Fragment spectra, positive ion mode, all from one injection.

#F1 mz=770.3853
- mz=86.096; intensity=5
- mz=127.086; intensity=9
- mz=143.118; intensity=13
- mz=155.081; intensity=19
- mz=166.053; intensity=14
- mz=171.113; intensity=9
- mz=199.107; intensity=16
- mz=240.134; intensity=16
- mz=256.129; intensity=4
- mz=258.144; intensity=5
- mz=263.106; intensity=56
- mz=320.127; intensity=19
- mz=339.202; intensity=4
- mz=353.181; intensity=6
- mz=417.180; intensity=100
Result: Low-mass fragments fit 171.113 C8H15N2O2+, 155.081 C7H11N2O2+, 143.118 C7H15N2O+, 127.086 C6H11N2O+. No formula scored well. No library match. Retention 2.0 min.

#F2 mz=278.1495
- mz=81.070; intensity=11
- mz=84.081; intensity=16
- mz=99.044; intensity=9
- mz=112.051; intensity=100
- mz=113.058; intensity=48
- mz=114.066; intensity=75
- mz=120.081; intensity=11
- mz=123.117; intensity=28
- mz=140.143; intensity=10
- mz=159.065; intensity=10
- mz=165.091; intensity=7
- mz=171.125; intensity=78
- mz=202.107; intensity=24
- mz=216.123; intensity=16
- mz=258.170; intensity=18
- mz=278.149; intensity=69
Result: Ion formula probably C14H20N3O3+. Retention 2.2 min.
Peak assignments: 278.149 = precursor; 165.091 = C10H13O2+; 123.117 = C9H15+; 120.081 = C8H10N+; 114.066 = C4H8N3O+; 112.051 = C4H6N3O+; 99.044 = C5H7O2+; 84.081 = C5H10N+; 81.070 = C6H9+

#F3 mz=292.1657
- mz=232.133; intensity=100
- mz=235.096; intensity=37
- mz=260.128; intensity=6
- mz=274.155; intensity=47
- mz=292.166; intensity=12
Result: Ion formula probably C15H22N3O3+. Retention 2.6 min.
Peak assignments: 292.166 = precursor; 274.155 = C15H20N3O2+ loss of H2O; 232.133 = C14H18NO2+ loss of CH4N2O

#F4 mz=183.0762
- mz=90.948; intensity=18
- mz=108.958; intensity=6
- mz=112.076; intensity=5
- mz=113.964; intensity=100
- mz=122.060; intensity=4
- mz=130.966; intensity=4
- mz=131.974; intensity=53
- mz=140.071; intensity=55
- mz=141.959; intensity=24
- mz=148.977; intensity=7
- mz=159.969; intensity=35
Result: Precursor loses HNCO to 140.071. Low-mass fragments fit 140.071 C7H10NO2+. No formula scored well. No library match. Retention 2.9 min.

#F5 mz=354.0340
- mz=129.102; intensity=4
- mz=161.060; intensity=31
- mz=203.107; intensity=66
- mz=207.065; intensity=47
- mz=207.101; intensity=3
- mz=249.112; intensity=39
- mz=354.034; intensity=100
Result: Ion formula probably C15H13N3NaO2S2+. This ion alone may not settle the call. Retention 3.7 min.

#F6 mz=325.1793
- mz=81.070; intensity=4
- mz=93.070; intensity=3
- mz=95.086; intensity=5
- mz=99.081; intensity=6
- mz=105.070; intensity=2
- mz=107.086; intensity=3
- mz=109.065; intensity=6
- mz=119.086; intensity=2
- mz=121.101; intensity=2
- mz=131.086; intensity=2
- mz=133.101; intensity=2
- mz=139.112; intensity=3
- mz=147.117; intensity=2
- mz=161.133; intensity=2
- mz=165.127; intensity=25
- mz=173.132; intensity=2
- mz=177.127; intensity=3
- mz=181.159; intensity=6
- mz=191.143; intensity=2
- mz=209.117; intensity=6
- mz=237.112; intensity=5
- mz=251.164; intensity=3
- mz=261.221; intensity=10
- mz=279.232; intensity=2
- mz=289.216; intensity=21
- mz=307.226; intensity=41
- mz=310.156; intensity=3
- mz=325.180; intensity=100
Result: Ion formula probably C21H25O3+. Retention 4.9 min.

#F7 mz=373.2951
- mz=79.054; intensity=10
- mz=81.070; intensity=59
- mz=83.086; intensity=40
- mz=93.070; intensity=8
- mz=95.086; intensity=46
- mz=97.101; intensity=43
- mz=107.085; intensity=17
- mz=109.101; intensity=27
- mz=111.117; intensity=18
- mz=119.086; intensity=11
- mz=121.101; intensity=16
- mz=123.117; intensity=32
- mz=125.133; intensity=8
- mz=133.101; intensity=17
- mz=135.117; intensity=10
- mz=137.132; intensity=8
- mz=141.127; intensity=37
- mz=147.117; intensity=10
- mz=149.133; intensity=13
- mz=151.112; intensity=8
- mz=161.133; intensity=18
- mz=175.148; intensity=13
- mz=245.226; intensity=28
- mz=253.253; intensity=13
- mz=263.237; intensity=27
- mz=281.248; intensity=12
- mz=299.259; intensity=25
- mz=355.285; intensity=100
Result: A weak lead: MG 18:1;O, C21H40O5, [M+H]+. Retention 5.4 min.
Peak assignments: 355.285 = C21H39O4+ loss of H2O; 299.259 = C18H35O3+ loss of C3H6O2; 281.248 = C18H33O2+ loss of C3H8O3; 263.237 = C18H31O+; 253.253 = C17H33O+; 245.226 = C18H29+; 175.148 = C13H19+; 161.133 = C12H17+; 151.112 = C10H15O+; 149.133 = C11H17+; 147.117 = C11H15+; 141.127 = C9H17O+; 137.132 = C10H17+; 135.117 = C10H15+; 133.101 = C10H13+; 125.133 = C9H17+; 123.117 = C9H15+; 121.101 = C9H13+; 119.086 = C9H11+; 111.117 = C8H15+; 109.101 = C8H13+; 107.085 = C8H11+; 97.101 = C7H13+; 95.086 = C7H11+; 93.070 = C7H9+; 83.086 = C6H11+; 81.070 = C6H9+; 79.054 = C6H7+

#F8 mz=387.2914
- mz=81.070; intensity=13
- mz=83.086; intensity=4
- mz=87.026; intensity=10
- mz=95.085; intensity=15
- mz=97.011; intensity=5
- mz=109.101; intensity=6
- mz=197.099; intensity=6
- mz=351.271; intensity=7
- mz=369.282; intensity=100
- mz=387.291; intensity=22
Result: Precursor loses H2O to 369.282. Formula candidates: C22H43O3S+ (score 0.83, explains 100%). The first would be C22H42O3S as [M+H]+. Under C22H43O3S+: fragments: 369.282 C22H41O2S+, 351.271 C22H39OS+, 197.099 C11H17OS+, 109.101 C8H13+, 97.011 C5H5S+, 95.085 C7H11+, 87.026 C4H7S+, 83.086 C6H11+, 81.070 C6H9+. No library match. Retention 5.9 min.

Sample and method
Species: Homo sapiens
MS platform: Q Exactive
Sample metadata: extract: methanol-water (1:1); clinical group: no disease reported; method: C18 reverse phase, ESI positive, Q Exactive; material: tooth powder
Title: phase2 1000 teeth
Tags: Teeth, Stains
